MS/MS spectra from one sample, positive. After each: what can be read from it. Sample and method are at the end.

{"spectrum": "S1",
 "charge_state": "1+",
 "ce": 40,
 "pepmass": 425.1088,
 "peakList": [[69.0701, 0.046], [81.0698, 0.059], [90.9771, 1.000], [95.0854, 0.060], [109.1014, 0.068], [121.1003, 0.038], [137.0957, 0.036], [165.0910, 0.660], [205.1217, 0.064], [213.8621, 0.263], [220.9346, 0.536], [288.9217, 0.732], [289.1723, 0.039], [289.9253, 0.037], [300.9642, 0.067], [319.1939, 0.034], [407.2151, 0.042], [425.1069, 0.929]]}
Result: By mass alone: 109.1014 C8H13+, 95.0854 C7H11+, 81.0698 C6H9+. The spectrum may be mixed. RT 461 s.

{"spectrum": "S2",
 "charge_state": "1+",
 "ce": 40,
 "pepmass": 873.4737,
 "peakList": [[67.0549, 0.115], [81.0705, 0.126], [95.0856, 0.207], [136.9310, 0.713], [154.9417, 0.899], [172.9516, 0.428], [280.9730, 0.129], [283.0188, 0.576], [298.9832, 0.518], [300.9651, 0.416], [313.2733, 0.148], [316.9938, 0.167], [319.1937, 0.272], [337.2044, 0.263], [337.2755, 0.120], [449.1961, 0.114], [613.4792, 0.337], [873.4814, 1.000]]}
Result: By mass alone: 95.0856 C7H11+, 81.0705 C6H9+, 67.0549 C5H7+. RT 461 s.

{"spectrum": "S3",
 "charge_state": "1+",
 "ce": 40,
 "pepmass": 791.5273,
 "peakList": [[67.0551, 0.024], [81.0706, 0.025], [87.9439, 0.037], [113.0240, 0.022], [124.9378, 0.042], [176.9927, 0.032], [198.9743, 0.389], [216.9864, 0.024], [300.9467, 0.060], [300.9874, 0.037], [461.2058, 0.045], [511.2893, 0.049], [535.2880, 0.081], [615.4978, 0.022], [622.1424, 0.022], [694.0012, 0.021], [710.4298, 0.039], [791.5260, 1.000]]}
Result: By mass alone: 113.0240 C5H5O3+, 81.0706 C6H9+, 67.0551 C5H7+. RT 462 s.

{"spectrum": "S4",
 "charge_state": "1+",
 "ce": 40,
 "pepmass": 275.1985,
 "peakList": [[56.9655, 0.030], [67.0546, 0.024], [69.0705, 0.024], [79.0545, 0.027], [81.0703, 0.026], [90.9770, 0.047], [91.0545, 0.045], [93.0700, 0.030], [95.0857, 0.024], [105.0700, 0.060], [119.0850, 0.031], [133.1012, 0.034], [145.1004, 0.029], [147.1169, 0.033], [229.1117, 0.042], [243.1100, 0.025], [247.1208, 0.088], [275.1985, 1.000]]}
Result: By mass alone: 95.0857 C7H11+, 93.0700 C7H9+, 81.0703 C6H9+, 79.0545 C6H7+, 69.0705 C5H9+, 67.0546 C5H7+. RT 462 s.

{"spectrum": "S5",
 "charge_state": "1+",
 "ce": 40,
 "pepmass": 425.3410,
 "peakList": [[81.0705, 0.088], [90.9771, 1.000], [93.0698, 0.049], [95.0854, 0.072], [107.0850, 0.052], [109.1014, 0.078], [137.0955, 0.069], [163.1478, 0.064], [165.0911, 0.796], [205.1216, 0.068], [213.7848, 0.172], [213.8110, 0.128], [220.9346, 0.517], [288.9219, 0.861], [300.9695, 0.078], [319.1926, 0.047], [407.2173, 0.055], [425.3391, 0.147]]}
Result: The ion is C29H45O2+. This scan alone may not settle the call. The spectrum may be mixed. RT 462 s.

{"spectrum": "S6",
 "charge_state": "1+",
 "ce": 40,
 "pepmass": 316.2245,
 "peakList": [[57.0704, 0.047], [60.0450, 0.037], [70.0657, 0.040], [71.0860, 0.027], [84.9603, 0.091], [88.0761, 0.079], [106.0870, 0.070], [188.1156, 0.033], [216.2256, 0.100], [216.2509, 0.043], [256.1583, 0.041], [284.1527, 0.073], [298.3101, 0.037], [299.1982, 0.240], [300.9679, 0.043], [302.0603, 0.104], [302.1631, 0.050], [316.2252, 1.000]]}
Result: Neutral losses: NH3 to 299.1982. By mass alone: 106.0870 C4H12NO2+, 88.0761 C4H10NO+, 71.0860 C5H11+, 70.0657 C4H8N+, 60.0450 C2H6NO+, 57.0704 C4H9+. RT 462 s.

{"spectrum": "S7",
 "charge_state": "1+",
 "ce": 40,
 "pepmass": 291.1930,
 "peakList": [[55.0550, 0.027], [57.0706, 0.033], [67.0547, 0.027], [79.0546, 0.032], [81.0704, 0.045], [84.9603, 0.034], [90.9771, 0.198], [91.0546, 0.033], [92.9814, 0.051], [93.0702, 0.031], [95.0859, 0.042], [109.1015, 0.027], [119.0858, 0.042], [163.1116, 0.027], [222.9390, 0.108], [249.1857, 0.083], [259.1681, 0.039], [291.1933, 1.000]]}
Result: Tentative composition C16H28NaO3+. (p = 0.51). RT 462 s.
Possible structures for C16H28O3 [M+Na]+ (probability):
  COC(C)(C)CCCC(C)CC=CC(C)=CC(=O)O (41%)
  other (59%)
Assigned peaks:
  m/z 291.1933 C16H28NaO3+ (precursor)
  m/z 259.1681 C15H24NaO2+ loss of CH4O
  m/z 249.1857 C16H25O2+ loss of H3NaO
  m/z 163.1116 C11H15O+ loss of C5H13NaO2
  m/z 119.0858 C9H11+ loss of C7H17NaO3
  m/z 109.1015 C8H13+ loss of C8H15NaO3
  m/z 95.0859 C7H11+ loss of C9H17NaO3
  m/z 93.0702 C7H9+ loss of C9H19NaO3
  m/z 91.0546 C7H7+
  m/z 81.0704 C6H9+
  m/z 79.0546 C6H7+
  m/z 67.0547 C5H7+
  m/z 57.0706 C4H9+
  m/z 55.0550 C4H7+

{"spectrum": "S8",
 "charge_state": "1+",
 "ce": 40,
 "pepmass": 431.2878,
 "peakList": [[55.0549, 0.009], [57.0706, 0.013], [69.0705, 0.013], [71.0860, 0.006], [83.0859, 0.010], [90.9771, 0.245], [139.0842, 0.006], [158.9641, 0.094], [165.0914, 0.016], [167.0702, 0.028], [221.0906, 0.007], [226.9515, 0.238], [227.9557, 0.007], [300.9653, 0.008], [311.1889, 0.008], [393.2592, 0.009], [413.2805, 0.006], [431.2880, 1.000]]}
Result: By mass alone: 69.0705 C5H9+, 57.0706 C4H9+. RT 462 s.

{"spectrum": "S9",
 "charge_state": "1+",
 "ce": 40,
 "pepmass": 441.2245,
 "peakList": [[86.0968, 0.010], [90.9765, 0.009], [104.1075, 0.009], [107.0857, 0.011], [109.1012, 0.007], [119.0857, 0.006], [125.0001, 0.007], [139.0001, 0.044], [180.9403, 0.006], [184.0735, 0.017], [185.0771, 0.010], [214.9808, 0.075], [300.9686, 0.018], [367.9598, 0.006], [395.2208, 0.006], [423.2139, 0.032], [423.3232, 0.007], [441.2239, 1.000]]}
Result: Neutral losses: H2O to 423.2139. By mass alone: 119.0857 C9H11+, 109.1012 C8H13+, 107.0857 C8H11+, 104.1075 C5H14NO+, 86.0968 C5H12N+. RT 463 s.

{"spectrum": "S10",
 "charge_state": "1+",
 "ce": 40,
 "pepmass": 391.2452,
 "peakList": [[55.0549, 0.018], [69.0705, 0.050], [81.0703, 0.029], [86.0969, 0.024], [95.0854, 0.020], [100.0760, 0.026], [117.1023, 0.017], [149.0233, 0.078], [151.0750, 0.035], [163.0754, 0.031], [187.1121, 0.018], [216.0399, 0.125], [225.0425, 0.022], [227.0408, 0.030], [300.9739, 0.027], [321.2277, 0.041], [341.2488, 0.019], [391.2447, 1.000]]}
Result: By mass alone: 117.1023 C5H13N2O+, 100.0760 C5H10NO+, 95.0854 C7H11+, 86.0969 C5H12N+, 81.0703 C6H9+, 69.0705 C5H9+, 55.0549 C4H7+. RT 463 s.

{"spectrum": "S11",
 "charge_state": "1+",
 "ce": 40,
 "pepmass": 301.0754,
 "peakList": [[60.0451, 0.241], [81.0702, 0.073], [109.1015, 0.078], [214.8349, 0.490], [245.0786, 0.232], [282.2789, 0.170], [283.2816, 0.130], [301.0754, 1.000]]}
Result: By mass alone: 109.1015 C8H13+, 81.0702 C6H9+, 60.0451 C2H6NO+. The spectrum may be mixed. RT 463 s.

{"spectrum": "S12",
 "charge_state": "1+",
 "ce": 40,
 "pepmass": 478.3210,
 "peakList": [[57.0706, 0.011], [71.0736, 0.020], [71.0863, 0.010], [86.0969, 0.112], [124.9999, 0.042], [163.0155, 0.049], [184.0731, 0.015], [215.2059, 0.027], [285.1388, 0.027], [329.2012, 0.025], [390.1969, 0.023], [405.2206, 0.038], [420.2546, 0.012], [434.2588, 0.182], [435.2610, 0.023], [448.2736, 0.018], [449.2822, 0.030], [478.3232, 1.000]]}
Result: [M+H]+ of C33H39N3; best candidate, uncertain: CCN=C1C=CC(=C(c2ccc(N(CC)CC)cc2)c2ccc(N(CC)CC)cc2)c2ccccc21. (p = 0.70). RT 463 s.
Possible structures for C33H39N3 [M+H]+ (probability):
  CCN=C1C=CC(=C(c2ccc(N(CC)CC)cc2)c2ccc(N(CC)CC)cc2)c2ccccc21 (70%)
  other (30%)
Assigned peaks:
  m/z 478.3232 C33H40N3+ (precursor)
  m/z 449.2822 C31H35N3+•
  m/z 434.2588 C30H32N3+ loss of C3H8
  m/z 329.2012 C23H25N2+ loss of C10H15N
  m/z 285.1388 C20H17N2+ loss of C13H23N
  m/z 86.0969 C5H12N+
  m/z 71.0863 C5H11+
  m/z 57.0706 C4H9+

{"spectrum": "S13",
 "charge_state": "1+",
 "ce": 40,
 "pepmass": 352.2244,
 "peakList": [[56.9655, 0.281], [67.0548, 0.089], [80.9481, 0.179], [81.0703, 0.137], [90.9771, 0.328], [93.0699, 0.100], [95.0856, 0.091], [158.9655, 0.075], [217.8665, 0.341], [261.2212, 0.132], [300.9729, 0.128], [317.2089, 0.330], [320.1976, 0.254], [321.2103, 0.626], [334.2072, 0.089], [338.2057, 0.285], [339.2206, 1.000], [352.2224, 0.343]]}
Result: By mass alone: 95.0856 C7H11+, 93.0699 C7H9+, 81.0703 C6H9+, 67.0548 C5H7+. RT 463 s.

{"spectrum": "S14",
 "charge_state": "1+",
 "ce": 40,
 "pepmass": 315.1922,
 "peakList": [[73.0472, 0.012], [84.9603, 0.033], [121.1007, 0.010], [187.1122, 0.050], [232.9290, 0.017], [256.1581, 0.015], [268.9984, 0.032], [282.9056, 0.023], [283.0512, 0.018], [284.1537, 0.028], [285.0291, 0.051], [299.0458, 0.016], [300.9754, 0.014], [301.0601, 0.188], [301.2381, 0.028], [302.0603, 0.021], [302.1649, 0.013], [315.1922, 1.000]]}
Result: By mass alone: 121.1007 C9H13+. RT 463 s.

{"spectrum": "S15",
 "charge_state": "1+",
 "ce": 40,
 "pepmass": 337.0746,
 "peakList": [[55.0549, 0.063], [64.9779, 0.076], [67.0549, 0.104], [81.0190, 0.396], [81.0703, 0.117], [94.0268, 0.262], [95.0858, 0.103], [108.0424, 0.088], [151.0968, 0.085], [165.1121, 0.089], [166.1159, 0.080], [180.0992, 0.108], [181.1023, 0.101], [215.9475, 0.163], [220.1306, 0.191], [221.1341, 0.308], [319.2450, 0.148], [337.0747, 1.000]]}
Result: By mass alone: 95.0858 C7H11+, 81.0703 C6H9+, 67.0549 C5H7+, 55.0549 C4H7+. The spectrum may be mixed. RT 464 s.

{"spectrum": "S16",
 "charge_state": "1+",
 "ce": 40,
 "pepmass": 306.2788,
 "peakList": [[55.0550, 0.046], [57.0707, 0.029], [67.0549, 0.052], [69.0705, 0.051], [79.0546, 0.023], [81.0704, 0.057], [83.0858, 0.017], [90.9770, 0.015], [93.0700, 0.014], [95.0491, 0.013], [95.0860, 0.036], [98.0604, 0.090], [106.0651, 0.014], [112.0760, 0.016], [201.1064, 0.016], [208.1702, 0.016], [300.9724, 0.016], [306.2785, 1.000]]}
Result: Likely formula C20H35NO ([M+H]+, ion C20H36NO+). (p = 0.71). RT 464 s.
Possible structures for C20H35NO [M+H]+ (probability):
  2-[(8Z,11Z)-heptadeca-8,11-dienyl]-4,5-dihydro-1,3-oxazole, CCCCCC=CCC=CCCCCCCCC1=NCCO1 (30%)
  other (70%)
Assigned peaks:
  m/z 306.2785 C20H36NO+ (precursor)
  m/z 208.1702 C13H22NO+ loss of C7H14
  m/z 112.0760 C6H10NO+ loss of C14H26
  m/z 106.0651 C7H8N+
  m/z 98.0604 C5H8NO+
  m/z 95.0860 C7H11+
  m/z 95.0491 C6H7O+
  m/z 93.0700 C7H9+
  m/z 83.0858 C6H11+
  m/z 81.0704 C6H9+
  m/z 79.0546 C6H7+
  m/z 69.0705 C5H9+
  m/z 67.0549 C5H7+
  m/z 57.0707 C4H9+
  m/z 55.0550 C4H7+

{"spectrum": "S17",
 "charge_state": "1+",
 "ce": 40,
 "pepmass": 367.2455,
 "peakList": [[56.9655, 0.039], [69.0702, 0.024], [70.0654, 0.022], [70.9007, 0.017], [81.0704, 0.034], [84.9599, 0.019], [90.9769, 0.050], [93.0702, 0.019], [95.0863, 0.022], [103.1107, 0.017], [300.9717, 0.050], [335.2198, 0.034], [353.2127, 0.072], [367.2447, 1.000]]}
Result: Neutral losses: CH4O to 335.2198. By mass alone: 95.0863 C7H11+, 93.0702 C7H9+, 81.0704 C6H9+, 70.0654 C4H8N+, 69.0702 C5H9+. RT 464 s.

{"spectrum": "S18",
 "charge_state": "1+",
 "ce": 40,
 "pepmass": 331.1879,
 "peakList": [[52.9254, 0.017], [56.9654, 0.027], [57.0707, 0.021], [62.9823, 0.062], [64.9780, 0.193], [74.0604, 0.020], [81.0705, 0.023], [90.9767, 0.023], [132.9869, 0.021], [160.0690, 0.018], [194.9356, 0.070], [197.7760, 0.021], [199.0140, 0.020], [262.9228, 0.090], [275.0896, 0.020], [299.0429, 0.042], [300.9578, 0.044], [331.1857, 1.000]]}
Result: By mass alone: 81.0705 C6H9+, 74.0604 C3H8NO+, 57.0707 C4H9+. RT 464 s.

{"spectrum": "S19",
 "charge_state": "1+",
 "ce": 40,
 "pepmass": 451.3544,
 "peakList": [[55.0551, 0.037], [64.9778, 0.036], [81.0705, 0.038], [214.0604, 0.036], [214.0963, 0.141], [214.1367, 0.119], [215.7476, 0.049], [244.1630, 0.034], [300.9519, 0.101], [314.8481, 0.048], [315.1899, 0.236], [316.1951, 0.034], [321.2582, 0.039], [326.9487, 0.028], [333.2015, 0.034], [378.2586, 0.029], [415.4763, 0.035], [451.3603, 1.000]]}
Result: By mass alone: 81.0705 C6H9+, 55.0551 C4H7+. RT 464 s.

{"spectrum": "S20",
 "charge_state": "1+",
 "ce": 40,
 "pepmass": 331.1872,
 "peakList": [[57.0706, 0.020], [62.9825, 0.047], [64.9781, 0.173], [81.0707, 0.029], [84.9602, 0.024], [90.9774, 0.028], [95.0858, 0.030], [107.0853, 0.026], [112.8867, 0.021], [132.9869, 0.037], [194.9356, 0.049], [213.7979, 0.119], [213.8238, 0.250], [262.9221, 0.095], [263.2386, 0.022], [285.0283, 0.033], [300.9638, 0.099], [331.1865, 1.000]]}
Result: By mass alone: 107.0853 C8H11+, 95.0858 C7H11+, 81.0707 C6H9+, 57.0706 C4H9+. RT 464 s.

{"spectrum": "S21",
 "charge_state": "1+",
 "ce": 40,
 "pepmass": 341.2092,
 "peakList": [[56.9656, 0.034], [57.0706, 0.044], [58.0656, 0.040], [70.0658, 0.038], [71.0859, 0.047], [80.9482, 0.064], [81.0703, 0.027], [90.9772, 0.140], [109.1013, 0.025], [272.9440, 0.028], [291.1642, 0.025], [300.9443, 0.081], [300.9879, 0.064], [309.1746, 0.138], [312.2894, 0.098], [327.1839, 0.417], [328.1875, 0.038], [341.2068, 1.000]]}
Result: By mass alone: 109.1013 C8H13+, 81.0703 C6H9+, 71.0859 C5H11+, 70.0658 C4H8N+, 58.0656 C3H8N+, 57.0706 C4H9+. The spectrum may be mixed. RT 464 s.

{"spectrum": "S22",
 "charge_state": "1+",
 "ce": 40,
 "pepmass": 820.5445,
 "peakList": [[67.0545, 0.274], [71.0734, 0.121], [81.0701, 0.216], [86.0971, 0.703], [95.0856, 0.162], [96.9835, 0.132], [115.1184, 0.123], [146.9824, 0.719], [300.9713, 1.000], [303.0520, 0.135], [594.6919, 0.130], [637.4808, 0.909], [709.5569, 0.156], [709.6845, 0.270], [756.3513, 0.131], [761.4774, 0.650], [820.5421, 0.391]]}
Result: Tentative composition C44H80NNaO9P+. (p = 0.66). RT 464 s.
Assigned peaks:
  m/z 820.5421 C44H80NNaO9P+ (precursor)
  m/z 761.4774 C41H71NaO9P+ loss of C3H9N
  m/z 709.5569 C42H78O6P+ loss of C2H2NNaO3
  m/z 146.9824 C2H5NaO4P+
  m/z 95.0856 C7H11+
  m/z 86.0971 C5H12N+
  m/z 81.0701 C6H9+
  m/z 67.0545 C5H7+

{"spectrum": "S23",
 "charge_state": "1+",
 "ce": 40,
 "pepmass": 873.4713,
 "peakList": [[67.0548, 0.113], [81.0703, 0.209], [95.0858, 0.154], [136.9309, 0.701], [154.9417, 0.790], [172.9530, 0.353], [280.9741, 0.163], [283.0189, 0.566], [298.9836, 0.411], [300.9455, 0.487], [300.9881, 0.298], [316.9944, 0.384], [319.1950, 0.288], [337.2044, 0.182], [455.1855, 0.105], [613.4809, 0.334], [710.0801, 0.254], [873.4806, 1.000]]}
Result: By mass alone: 95.0858 C7H11+, 81.0703 C6H9+, 67.0548 C5H7+. RT 464 s.

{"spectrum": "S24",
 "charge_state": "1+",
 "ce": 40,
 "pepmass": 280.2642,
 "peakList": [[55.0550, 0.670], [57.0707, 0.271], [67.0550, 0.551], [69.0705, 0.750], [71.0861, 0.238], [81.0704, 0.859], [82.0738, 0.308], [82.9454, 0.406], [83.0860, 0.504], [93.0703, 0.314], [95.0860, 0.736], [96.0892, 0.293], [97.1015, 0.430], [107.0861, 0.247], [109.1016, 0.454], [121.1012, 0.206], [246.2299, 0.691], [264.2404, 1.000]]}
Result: Tentative composition C18H34NO+. (p = 0.72). RT 465 s.
Assigned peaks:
  m/z 121.1012 C9H13+ loss of C9H21NO
  m/z 109.1016 C8H13+ loss of C10H21NO
  m/z 107.0861 C8H11+ loss of C10H23NO
  m/z 97.1015 C7H13+ loss of C11H21NO
  m/z 95.0860 C7H11+ loss of C11H23NO
  m/z 93.0703 C7H9+ loss of C11H25NO
  m/z 83.0860 C6H11+ loss of C12H23NO
  m/z 81.0704 C6H9+ loss of C12H25NO
  m/z 71.0861 C5H11+
  m/z 69.0705 C5H9+
  m/z 67.0550 C5H7+
  m/z 57.0707 C4H9+
  m/z 55.0550 C4H7+

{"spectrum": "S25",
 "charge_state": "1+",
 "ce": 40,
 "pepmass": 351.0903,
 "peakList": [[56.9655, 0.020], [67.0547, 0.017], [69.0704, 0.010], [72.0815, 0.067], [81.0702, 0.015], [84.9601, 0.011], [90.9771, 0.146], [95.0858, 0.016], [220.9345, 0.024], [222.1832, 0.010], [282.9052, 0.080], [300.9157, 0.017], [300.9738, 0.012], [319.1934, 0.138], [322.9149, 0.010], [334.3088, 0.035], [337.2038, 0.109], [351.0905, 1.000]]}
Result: By mass alone: 95.0858 C7H11+, 81.0702 C6H9+, 72.0815 C4H10N+, 69.0704 C5H9+, 67.0547 C5H7+. RT 465 s.

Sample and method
Organism or sample type: Triticum aestivum
Acquired on: Thermo Q Exactive HF-X Orbitrap
Strain: Zhoumai 22
Material: grain
Extract: 80% methanol
Method: positive polarity, C18
Sample: cultivar: ZM22; sample source: wheat grains
Dataset: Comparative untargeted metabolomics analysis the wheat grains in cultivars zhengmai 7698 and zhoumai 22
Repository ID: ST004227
